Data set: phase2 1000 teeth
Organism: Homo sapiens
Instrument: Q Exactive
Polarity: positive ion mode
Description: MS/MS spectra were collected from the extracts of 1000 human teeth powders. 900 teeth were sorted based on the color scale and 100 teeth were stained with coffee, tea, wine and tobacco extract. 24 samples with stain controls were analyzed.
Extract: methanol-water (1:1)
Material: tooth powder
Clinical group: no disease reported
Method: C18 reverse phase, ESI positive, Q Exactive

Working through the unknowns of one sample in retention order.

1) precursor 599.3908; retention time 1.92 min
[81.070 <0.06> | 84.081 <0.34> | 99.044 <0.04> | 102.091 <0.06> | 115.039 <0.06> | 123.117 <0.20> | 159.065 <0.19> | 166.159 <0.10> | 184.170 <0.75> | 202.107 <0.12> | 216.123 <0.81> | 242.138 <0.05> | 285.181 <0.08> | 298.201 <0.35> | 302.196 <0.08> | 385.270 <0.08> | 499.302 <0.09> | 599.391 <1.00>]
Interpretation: Tentative composition C31H55N2O9+.
Peak formulas, by exact mass: 81.070: C6H9+ | 84.081: C5H10N+ | 99.044: C5H7O2+ | 102.091: C5H12NO+ | 115.039: C5H7O3+ | 123.117: C9H15+ | 159.065: C7H11O4+ | 166.159: C11H20N+ | 184.170: C11H22NO+ | 202.107: C9H16NO4+ | 216.123: C10H18NO4+ | 242.138: C12H20NO4+ | 285.181: C14H25N2O4+ | 298.201: C16H28NO4+ | 302.196: C15H28NO5+ | 385.270: C20H37N2O5+ | 499.302: C25H43N2O8+ | 599.391: C31H55N2O9+ (precursor)

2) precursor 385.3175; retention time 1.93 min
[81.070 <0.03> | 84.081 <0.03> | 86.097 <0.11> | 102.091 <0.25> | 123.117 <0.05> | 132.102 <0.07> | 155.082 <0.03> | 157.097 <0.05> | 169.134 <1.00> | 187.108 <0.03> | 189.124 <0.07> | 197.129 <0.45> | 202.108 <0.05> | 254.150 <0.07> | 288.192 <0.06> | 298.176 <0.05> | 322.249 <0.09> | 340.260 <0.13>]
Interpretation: Neutral losses: C2H7N to 340.260. By mass alone: 169.134 C9H17N2O+, 132.102 C6H14NO2+, 102.091 C5H12NO+, 86.097 C5H12N+. Formula candidates: C20H41N4O3+, score 0.21. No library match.

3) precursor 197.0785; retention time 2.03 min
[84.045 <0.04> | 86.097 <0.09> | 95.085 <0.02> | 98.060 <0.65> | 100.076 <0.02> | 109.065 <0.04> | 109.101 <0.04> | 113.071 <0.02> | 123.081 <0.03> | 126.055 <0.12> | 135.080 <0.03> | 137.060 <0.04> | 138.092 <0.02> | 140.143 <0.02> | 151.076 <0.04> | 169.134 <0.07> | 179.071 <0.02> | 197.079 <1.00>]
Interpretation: Formula: undetermined. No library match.

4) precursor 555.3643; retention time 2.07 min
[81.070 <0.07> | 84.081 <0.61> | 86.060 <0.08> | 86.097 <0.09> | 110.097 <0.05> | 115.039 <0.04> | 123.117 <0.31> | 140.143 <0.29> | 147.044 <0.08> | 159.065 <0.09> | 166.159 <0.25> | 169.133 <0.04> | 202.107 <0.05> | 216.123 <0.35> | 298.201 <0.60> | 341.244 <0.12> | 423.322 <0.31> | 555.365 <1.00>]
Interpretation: Tentative composition C29H51N2O8+.
Peak formulas, by exact mass: 81.070: C6H9+ | 84.081: C5H10N+ | 86.060: C4H8NO+ | 86.097: C5H12N+ | 110.097: C7H12N+ | 115.039: C5H7O3+ | 123.117: C9H15+ | 140.143: C9H18N+ | 147.044: C9H7O2+ | 159.065: C7H11O4+ | 166.159: C11H20N+ | 169.133: C9H17N2O+ | 202.107: C9H16NO4+ | 216.123: C10H18NO4+ | 298.201: C16H28NO4+ | 341.244: C18H33N2O4+ | 423.322: C24H43N2O4+ | 555.365: C29H51N2O8+ (precursor)

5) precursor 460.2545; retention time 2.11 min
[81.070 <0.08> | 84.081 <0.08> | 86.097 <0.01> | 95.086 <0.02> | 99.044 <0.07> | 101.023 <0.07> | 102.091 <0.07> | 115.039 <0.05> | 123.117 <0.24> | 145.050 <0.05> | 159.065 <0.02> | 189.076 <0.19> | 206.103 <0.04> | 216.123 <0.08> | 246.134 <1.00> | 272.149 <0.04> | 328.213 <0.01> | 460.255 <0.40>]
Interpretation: Likely formula C22H37NO9 ([M+H]+, ion C22H38NO9+).
Peak formulas, by exact mass: 81.070: C6H9+ | 84.081: C5H10N+ | 99.044: C5H7O2+ | 101.023: C4H5O3+ | 102.091: C5H12NO+ | 115.039: C5H7O3+ | 123.117: C9H15+ | 145.050: C6H9O4+ | 189.076: C8H13O5+ | 216.123: C10H18NO4+ | 246.134: C11H20NO5+ | 272.149: C13H22NO5+ | 460.255: C22H38NO9+ (precursor)
Ranked candidates for C22H37NO9 [M+H]+: COC(=O)CCC(=O)OC1CC(C)(C)N(CCOC(=O)CCC(=O)OCCO)C(C)(C)C1 (in silico), p=0.20 | something else, p=0.80

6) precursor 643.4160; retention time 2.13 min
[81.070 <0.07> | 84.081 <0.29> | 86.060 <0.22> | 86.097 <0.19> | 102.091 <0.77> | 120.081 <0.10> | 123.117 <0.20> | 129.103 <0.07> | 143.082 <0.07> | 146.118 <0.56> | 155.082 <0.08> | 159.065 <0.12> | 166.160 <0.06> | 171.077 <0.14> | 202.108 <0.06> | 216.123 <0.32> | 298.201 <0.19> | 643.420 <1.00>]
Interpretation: Tentative composition C33H59N2O10+.
Peak formulas, by exact mass: 81.070: C6H9+ | 84.081: C5H10N+ | 86.060: C4H8NO+ | 86.097: C5H12N+ | 102.091: C5H12NO+ | 120.081: C8H10N+ | 123.117: C9H15+ | 129.103: C6H13N2O+ | 143.082: C6H11N2O2+ | 146.118: C7H16NO2+ | 155.082: C7H11N2O2+ | 159.065: C7H11O4+ | 166.160: C11H20N+ | 171.077: C7H11N2O3+ | 202.108: C9H16NO4+ | 216.123: C10H18NO4+ | 298.201: C16H28NO4+ | 643.420: C33H59N2O10+ (precursor)

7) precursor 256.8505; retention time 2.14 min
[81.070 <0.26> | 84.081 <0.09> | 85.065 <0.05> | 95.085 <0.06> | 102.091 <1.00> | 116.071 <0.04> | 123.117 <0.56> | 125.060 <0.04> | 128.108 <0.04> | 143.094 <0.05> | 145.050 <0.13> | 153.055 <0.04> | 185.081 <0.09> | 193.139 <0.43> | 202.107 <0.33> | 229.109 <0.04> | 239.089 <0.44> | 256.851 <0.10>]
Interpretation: Formula: undetermined. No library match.

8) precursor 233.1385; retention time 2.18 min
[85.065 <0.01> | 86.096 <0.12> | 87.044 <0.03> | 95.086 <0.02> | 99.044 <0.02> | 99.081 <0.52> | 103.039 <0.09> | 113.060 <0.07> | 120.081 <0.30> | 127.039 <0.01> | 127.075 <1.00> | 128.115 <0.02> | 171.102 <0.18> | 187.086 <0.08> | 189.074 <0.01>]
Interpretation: By mass alone: 127.075 C7H11O2+, 120.081 C8H10N+, 113.060 C6H9O2+, 103.039 C4H7O3+, 99.081 C6H11O+, 86.096 C5H12N+. Formula: undetermined. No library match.

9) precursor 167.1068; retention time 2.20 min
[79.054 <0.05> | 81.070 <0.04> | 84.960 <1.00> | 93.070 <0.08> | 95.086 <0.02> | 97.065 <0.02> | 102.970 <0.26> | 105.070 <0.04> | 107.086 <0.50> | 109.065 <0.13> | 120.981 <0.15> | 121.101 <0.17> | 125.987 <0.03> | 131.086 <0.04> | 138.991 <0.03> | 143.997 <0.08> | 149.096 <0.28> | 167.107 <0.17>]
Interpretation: Likely formula C10H14O2 ([M+H]+, ion C10H15O2+). Some main peaks are unassigned, so the spectrum may be mixed.

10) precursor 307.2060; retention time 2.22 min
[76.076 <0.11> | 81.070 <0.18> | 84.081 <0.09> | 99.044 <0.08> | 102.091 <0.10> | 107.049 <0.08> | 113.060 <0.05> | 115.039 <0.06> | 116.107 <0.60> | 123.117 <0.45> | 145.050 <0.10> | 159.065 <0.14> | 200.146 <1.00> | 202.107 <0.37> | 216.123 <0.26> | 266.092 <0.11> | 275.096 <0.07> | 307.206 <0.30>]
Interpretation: By mass alone: 123.117 C9H15+, 116.107 C6H14NO+, 107.049 C7H7O+, 102.091 C5H12NO+, 99.044 C5H7O2+, 84.081 C5H10N+, 81.070 C6H9+, 76.076 C3H10NO+. Formula: undetermined. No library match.

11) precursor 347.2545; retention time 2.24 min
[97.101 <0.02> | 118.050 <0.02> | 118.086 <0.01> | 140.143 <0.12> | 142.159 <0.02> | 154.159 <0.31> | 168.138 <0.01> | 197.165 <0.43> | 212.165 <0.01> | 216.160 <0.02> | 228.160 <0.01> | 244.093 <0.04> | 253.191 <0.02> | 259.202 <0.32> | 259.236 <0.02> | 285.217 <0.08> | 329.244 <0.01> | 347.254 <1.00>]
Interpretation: Likely formula C17H34N2O5 ([M+H]+, ion C17H35N2O5+). This scan alone may not settle the call.
Peak formulas, by exact mass: 118.050: C4H8NO3+ | 140.143: C9H18N+ | 142.159: C9H20N+ | 154.159: C10H20N+ | 197.165: C11H21N2O+ | 216.160: C11H22NO3+ | 253.191: C14H25N2O2+ (C3H10O3 lost) | 259.202: C13H27N2O3+ (C4H8O2 lost) | 285.217: C15H29N2O3+ (C2H6O2 lost) | 347.254: C17H35N2O5+ (precursor)

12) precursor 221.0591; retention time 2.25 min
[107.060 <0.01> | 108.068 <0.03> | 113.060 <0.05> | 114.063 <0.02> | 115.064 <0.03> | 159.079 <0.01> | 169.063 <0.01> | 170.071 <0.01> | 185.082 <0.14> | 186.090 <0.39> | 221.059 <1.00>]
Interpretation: Tentative composition C10H10ClN4+.
Peak formulas, by exact mass: 185.082: C10H9N4+ (HCl lost) | 186.090: C10H10N4+• | 221.059: C10H10ClN4+ (precursor)
Ranked candidates for C10H9ClN4 [M+H]+: 4-N-(6-chloropyridazin-3-yl)benzene-1,4-diamine, Nc1ccc(Nc2ccc(Cl)nn2)cc1, p=0.12 | Nc1ccc(Nc2nccc(Cl)n2)cc1 (in silico), p=0.03 | something else, p=0.85

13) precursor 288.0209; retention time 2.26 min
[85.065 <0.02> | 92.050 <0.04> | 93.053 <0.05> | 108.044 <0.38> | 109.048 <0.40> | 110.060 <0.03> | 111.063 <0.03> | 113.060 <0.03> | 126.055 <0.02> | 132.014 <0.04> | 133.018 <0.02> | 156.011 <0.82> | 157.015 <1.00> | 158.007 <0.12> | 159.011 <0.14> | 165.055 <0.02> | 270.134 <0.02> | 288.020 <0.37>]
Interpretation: Likely Cc1onc(NS(=O)(=O)c2ccc(N)cc2)c1Cl (C10H10ClN3O3S, [M+H]+).
Peak formulas, by exact mass: 92.050: C6H6N+ (piece *c1ccc(N)cc1) | 108.044: C6H6NO+ | 156.011: C6H6NO2S+ (piece *S(=O)(=O)c1ccc(N)cc1) | 159.011: C6H7O3S+ | 288.020: C10H11ClN3O3S+ (precursor)
Ranked candidates for C10H10ClN3O3S [M+H]+: Cc1onc(NS(=O)(=O)c2ccc(N)cc2)c1Cl, p=0.73 | something else, p=0.27

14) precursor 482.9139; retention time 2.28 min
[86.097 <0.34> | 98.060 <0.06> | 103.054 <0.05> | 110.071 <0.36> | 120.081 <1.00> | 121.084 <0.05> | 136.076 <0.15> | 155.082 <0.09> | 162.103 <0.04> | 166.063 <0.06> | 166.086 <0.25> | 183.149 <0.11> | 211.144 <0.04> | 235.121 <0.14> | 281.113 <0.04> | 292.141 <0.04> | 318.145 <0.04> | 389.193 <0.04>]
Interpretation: By mass alone: 155.082 C7H11N2O2+, 136.076 C8H10NO+, 120.081 C8H10N+, 110.071 C5H8N3+, 98.060 C5H8NO+, 86.097 C5H12N+. Formula: undetermined. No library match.

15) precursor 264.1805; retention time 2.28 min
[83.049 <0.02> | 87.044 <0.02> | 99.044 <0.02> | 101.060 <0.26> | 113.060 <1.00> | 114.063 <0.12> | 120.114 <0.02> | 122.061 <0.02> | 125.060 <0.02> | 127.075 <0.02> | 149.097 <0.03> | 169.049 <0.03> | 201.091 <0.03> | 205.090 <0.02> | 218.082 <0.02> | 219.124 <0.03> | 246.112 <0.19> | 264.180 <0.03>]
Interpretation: Likely formula C12H22O5 ([M+NH4]+, ion C12H26NO5+).
Peak formulas, by exact mass: 101.060: C5H9O2+ | 113.060: C6H9O2+ | 264.180: C12H26NO5+ (precursor)

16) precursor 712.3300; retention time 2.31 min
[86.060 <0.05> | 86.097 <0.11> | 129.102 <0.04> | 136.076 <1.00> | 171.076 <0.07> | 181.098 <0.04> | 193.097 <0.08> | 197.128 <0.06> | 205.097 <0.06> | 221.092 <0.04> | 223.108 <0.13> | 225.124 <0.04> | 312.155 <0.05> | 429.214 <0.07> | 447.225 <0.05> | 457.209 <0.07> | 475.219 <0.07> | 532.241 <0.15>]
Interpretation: Likely formula C34H45N7O10 ([M+H]+, ion C34H46N7O10+).
Peak formulas, by exact mass: 86.060: C4H8NO+ | 86.097: C5H12N+ | 129.102: C6H13N2O+ | 136.076: C8H10NO+ | 171.076: C7H11N2O3+ | 181.098: C9H13N2O2+ | 193.097: C10H13N2O2+ | 197.128: C10H17N2O2+ | 205.097: C11H13N2O2+ | 223.108: C11H15N2O3+ | 312.155: C14H22N3O5+ | 475.219: C23H31N4O7+ | 532.241: C25H34N5O8+
Ranked candidates for C34H45N7O10 [M+H]+: CC(C)CC(NC(=O)C1CCC(=O)N1)C(=O)NC(CO)C(=O)NC(Cc1ccc(O)cc1)C(=O)NCC(=O)NC(Cc1ccc(O)cc1)C(N)=O (in silico), p=0.11 | CCC(C)C(NC(=O)C1CCC(=O)N1)C(=O)NC(CO)C(=O)NC(Cc1ccc(O)cc1)C(=O)NCC(=O)NC(Cc1ccc(O)cc1)C(N)=O (in silico), p=0.03 | something else, p=0.86

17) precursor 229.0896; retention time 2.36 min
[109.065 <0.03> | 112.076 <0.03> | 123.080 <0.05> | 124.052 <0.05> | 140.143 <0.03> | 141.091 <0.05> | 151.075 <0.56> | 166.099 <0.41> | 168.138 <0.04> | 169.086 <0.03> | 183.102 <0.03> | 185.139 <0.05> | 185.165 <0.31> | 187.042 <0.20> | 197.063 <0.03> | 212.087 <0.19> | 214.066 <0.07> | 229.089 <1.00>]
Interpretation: Likely formula C11H16O3S ([M+H]+, ion C11H17O3S+). This scan alone may not settle the call.
Peak formulas, by exact mass: 109.065: C7H9O+ | 123.080: C8H11O+ | 141.091: C8H13O2+ (C3H4OS lost) | 151.075: C9H11O2+ (C2H6OS lost) | 166.099: C10H14O2+• | 169.086: C9H13O3+ (C2H4S lost) | 183.102: C10H15O3+ (CH2S lost) | 187.042: C8H11O3S+ (C3H6 lost) | 197.063: C10H13O2S+ (CH4O lost) | 212.087: C11H16O2S+• | 214.066: C10H14O3S+• | 229.089: C11H17O3S+ (precursor)

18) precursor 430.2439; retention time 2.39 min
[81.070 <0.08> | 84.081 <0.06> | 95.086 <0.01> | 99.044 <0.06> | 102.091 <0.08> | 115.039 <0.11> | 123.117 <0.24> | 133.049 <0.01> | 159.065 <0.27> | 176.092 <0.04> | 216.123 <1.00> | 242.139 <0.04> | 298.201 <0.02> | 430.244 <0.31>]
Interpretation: Likely COC(=O)CCC(=O)OCCN1C(C)(C)CC(OC(=O)CCC(=O)OC)CC1(C)C (C21H35NO8, [M+H]+). Class: Carboxylic acids and derivatives.
Peak formulas, by exact mass: 81.070: C6H9+ | 84.081: C5H10N+ tetrahydropyridinium (piperidine type) | 99.044: C5H7O2+ | 102.091: C5H12NO+ | 115.039: C5H7O3+ (piece *C(=O)CCC(=O)OC) | 123.117: C9H15+ | 159.065: C7H11O4+ (piece *CCOC(=O)CCC(=O)OC) | 176.092: C7H14NO4+ | 216.123: C10H18NO4+ | 242.139: C12H20NO4+ | 430.244: C21H36NO8+ (precursor)
Ranked candidates for C21H35NO8 [M+H]+: COC(=O)CCC(=O)OCCN1C(C)(C)CC(OC(=O)CCC(=O)OC)CC1(C)C, p=0.78 | something else, p=0.22

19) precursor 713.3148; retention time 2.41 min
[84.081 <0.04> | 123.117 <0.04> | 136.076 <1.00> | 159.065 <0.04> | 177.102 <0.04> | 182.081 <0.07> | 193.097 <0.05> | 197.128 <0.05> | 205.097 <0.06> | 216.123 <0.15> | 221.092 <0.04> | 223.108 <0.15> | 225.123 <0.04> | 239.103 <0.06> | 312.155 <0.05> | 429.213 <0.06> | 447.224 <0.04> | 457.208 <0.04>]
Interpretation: Likely formula C34H44N6O11 ([M+H]+, ion C34H45N6O11+).
Peak formulas, by exact mass: 84.081: C5H10N+ | 136.076: C8H10NO+ | 159.065: C7H11O4+ | 177.102: C10H13N2O+ | 182.081: C9H12NO3+ | 193.097: C10H13N2O2+ | 197.128: C10H17N2O2+ | 205.097: C11H13N2O2+ | 216.123: C10H18NO4+ | 221.092: C11H13N2O3+ | 223.108: C11H15N2O3+ | 225.123: C11H17N2O3+ | 239.103: C11H15N2O4+ | 312.155: C14H22N3O5+
Ranked candidates for C34H44N6O11 [M+H]+: CC(C)CC(NC(=O)C1CCC(=O)N1)C(=O)NC(CO)C(=O)NC(Cc1ccc(O)cc1)C(=O)NCC(=O)NC(Cc1ccc(O)cc1)C(=O)O (in silico), p=0.14 | CCC(C)C(NC(=O)C1CCC(=O)N1)C(=O)NC(CO)C(=O)NC(Cc1ccc(O)cc1)C(=O)NCC(=O)NC(Cc1ccc(O)cc1)C(=O)O (in silico), p=0.04 | something else, p=0.82

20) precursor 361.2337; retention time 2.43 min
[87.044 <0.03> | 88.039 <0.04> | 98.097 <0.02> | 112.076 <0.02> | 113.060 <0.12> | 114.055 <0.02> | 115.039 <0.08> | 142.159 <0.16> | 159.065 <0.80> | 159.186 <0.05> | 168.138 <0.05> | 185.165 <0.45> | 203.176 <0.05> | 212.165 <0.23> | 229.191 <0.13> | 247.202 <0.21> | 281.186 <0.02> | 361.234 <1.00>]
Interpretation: Neutral losses: C5H8O4 to 229.191. Formula candidates: C17H33N2O6+, score 0.61. The first would be C17H32N2O6 as [M+H]+. Under C17H33N2O6+: peaks explained: 247.202 C12H27N2O3+, 229.191 C12H25N2O2+, 212.165 C12H22NO2+, 203.176 C10H23N2O2+, 185.165 C10H21N2O+, 168.138 C10H18NO+, 159.186 C9H23N2+, 159.065 C7H11O4+, 142.159 C9H20N+, 115.039 C5H7O3+, 113.060 C6H9O2+, 88.039 C3H6NO2+, 87.044 C4H7O2+. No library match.

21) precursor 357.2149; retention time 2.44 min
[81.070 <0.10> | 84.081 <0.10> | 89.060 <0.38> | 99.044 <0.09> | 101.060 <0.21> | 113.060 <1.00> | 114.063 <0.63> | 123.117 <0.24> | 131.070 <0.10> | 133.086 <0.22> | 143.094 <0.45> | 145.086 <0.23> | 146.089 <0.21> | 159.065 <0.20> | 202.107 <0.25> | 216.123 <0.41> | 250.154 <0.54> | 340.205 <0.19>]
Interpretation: By mass alone: 145.086 C7H13O3+, 133.086 C6H13O3+, 131.070 C6H11O3+, 123.117 C9H15+, 113.060 C6H9O2+, 101.060 C5H9O2+, 99.044 C5H7O2+, 89.060 C4H9O2+, 84.081 C5H10N+, 81.070 C6H9+. Formula: undetermined. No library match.

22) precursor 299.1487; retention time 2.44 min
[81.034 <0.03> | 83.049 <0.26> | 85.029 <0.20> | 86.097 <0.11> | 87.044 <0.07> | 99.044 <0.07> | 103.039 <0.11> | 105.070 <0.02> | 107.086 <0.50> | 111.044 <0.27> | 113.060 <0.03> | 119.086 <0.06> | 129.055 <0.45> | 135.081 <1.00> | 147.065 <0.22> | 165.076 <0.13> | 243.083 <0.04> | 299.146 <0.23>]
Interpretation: By mass alone: 135.081 C9H11O+, 129.055 C6H9O3+, 119.086 C9H11+, 111.044 C6H7O2+, 107.086 C8H11+, 103.039 C4H7O3+, 99.044 C5H7O2+, 87.044 C4H7O2+, 86.097 C5H12N+, 85.029 C4H5O2+, 83.049 C5H7O+. Formula: undetermined. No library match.

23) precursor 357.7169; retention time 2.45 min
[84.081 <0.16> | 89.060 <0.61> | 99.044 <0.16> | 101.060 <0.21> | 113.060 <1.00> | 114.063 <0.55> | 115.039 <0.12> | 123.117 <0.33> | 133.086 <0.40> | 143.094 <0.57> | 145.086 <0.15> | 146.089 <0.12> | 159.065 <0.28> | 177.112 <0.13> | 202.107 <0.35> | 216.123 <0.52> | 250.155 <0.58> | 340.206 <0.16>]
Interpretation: By mass alone: 145.086 C7H13O3+, 133.086 C6H13O3+, 123.117 C9H15+, 115.039 C5H7O3+, 113.060 C6H9O2+, 101.060 C5H9O2+, 99.044 C5H7O2+, 89.060 C4H9O2+, 84.081 C5H10N+. Formula: undetermined. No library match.

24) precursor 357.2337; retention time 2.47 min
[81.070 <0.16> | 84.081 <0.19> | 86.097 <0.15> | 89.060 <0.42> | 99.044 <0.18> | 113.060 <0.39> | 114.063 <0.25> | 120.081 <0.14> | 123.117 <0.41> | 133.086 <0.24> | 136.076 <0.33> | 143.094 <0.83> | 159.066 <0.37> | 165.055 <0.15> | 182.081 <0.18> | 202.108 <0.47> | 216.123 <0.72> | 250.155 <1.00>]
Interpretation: By mass alone: 136.076 C8H10NO+, 133.086 C6H13O3+, 123.117 C9H15+, 120.081 C8H10N+, 113.060 C6H9O2+, 99.044 C5H7O2+, 89.060 C4H9O2+, 86.097 C5H12N+, 84.081 C5H10N+, 81.070 C6H9+. Formula: undetermined. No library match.

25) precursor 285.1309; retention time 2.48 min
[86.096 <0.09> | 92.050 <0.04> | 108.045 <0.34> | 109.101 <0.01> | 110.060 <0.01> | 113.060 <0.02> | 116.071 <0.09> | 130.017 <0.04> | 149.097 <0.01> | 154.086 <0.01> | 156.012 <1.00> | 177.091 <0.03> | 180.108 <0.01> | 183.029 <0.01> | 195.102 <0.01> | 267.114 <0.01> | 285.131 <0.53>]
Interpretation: Tentative composition C12H22NaO6+. Another ion of the same compound would help confirm this. Some main peaks are unassigned, so the spectrum may be mixed.
